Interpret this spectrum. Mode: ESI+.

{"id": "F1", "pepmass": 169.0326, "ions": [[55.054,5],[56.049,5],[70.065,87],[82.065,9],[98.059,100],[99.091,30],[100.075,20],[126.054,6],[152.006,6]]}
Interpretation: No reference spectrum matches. No confident formula. Eluted at 3.2 min. CE 35.

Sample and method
Species: Homo sapiens
MS platform: Obitrap ID-X Tribrid
Material: tibial bone
Decomposition stage: Fresh
Time: 2-10 days (fresh, pre-placement)
Method: HILIC, positive ESI, metabolomics
Clinical group: deceased body donor
Project: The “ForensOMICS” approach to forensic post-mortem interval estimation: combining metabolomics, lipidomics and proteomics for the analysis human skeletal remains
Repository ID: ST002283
